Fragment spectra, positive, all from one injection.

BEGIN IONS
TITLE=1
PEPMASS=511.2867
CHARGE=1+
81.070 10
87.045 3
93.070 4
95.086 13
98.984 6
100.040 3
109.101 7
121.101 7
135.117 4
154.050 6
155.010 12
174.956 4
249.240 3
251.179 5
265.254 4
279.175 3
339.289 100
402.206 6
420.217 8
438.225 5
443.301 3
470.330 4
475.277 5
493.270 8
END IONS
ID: By mass alone: 154.050 C7H8NO3+, 121.101 C9H13+, 109.101 C8H13+, 95.086 C7H11+, 81.070 C6H9+. RT = 6.5 min

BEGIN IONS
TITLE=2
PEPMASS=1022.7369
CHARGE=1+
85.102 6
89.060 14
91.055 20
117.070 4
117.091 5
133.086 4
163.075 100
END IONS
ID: By mass alone: 117.091 C6H13O2+, 91.055 C7H7+, 89.060 C4H9O2+, 85.102 C6H13+. RT = 7.0 min

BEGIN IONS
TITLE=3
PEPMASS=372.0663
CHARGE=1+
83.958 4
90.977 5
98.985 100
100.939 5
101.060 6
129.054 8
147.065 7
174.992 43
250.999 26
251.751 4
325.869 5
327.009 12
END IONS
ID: Precursor loses C2H7N to 327.009. By mass alone: 101.060 C5H9O2+. RT = 2.4 min

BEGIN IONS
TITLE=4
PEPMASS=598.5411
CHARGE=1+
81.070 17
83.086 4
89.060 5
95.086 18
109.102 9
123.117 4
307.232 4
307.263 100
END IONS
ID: C36H72NO5+; most likely C36H68O5 as [M+NH4]+. No structure assigned. RT = 7.4 min

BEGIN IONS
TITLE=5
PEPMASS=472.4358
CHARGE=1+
83.050 13 C5H7O+
83.086 4
85.102 4 C6H13+
97.101 5 C7H13+
101.060 69 C5H9O2+
111.044 100 C6H7O2+
111.117 3
129.055 100 C6H9O3+
147.065 62 C6H11O4+
153.054 4
171.066 3
200.952 12
325.274 27
343.285 9 C20H39O4+
END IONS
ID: [M+NH4]+ of C28H54O4; a weak lead is 4-dodecanoyloxybutyl dodecanoate, CCCCCCCCCCCC(=O)OCCCCOC(=O)CCCCCCCCCCC or something close to it. Class: Fatty Acyls. RT = 7.7 min

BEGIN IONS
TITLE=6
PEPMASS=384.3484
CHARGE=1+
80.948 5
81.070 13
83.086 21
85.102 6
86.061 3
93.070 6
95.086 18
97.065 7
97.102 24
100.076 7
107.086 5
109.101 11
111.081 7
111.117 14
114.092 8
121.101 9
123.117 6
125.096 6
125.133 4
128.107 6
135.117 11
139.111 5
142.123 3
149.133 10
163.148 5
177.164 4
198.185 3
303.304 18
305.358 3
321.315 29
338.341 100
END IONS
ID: Composition C23H46NO3+; not identified further. RT = 7.4 min

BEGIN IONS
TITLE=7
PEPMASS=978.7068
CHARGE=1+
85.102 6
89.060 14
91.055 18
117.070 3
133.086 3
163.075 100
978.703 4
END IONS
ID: By mass alone: 91.055 C7H7+, 89.060 C4H9O2+, 85.102 C6H13+. RT = 7.0 min

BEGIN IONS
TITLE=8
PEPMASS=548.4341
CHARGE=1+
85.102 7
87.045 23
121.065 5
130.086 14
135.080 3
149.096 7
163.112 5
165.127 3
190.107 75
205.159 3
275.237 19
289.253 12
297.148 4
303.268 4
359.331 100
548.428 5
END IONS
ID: By mass alone: 149.096 C10H13O+, 130.086 C6H12NO2+, 87.045 C4H7O2+, 85.102 C6H13+. RT = 7.2 min

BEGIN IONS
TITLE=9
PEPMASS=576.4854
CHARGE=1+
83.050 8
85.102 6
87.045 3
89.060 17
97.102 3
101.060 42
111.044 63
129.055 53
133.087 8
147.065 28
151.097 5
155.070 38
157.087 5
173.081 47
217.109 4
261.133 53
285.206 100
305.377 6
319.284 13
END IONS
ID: Candidate ion formulas, none certain: C32H66NO7+ (score 0.15, explains 74%). By mass alone: 157.087 C8H13O3+, 151.097 C6H15O4+, 133.087 C6H13O3+, 129.055 C6H9O3+, 111.044 C6H7O2+, 101.060 C5H9O2+, 89.060 C4H9O2+, 85.102 C6H13+. RT = 7.0 min

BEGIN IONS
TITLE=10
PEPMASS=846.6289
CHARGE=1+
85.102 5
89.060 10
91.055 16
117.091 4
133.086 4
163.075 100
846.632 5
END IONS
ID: By mass alone: 91.055 C7H7+, 89.060 C4H9O2+. RT = 7.2 min

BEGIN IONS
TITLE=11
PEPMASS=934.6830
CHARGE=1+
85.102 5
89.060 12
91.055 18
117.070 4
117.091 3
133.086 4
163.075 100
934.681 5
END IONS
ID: By mass alone: 91.055 C7H7+, 89.060 C4H9O2+. RT = 7.1 min

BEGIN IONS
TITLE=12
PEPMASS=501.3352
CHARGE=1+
121.102 3
126.022 38 C2H8NO3S+
135.117 3
149.133 5 C11H17+
161.133 3
189.163 3
208.064 5
323.272 16
341.284 19 C24H37O+
466.299 100 C26H44NO4S+ (H2O + NH3 lost)
END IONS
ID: Likely Taurolithocholic acid, CC(CCC(=O)NCCS(=O)(=O)O)C1CCC2C3CCC4CC(O)CCC4(C)C3CCC12C (C26H45NO5S, [M+NH4]+). RT = 6.5 min.
Possible structures for C26H45NO5S [M+NH4]+ (probability): Taurolithocholic acid, CC(CCC(=O)NCCS(=O)(=O)O)C1CCC2C3CCC4CC(O)CCC4(C)C3CCC12C 0.73 | something else 0.27

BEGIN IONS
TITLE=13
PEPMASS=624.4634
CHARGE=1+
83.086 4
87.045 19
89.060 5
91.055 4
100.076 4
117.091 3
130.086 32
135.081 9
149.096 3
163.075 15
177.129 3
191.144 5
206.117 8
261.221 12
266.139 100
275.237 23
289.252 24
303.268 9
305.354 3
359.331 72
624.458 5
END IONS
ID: By mass alone: 135.081 C9H11O+, 130.086 C6H12NO2+, 87.045 C4H7O2+. RT = 7.5 min

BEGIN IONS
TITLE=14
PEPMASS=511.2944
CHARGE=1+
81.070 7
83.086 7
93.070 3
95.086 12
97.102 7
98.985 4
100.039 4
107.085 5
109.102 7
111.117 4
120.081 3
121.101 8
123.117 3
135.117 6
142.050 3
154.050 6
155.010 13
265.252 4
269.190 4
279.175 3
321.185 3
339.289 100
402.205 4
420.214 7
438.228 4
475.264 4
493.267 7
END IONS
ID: By mass alone: 135.117 C10H15+, 121.101 C9H13+, 109.102 C8H13+, 97.102 C7H13+, 95.086 C7H11+, 83.086 C6H11+, 81.070 C6H9+. RT = 6.4 min

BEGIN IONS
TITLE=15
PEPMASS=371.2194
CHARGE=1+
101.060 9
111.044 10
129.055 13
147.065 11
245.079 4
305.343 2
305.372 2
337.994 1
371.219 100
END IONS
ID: Candidate ion formulas, none certain: C16H36O7P+ (score 0.57, explains 80%); C21H32NaO4+ (score 0.11, explains 80%). If right, neutral C16H35O7P, [M+H]+. Under C16H36O7P+: fragments: 245.079 C7H18O7P+, 147.065 C6H11O4+, 129.055 C6H9O3+, 111.044 C6H7O2+, 101.060 C5H9O2+. RT = 7.3 min

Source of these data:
Listed for the study as a whole: Streptomyces, Micromonospora, Actinomadura, Verrucosispora
Acquired on: Q Exactive
Run details: time: 7 days; extract: ethyl acetate; material: bacterial culture crude extract; method: Q Exactive, C18, positive mode; medium: medium A1; strain: PTE-018
Data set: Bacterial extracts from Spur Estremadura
Tags: Spur Estremadura, Bacteria, Marine bacteria
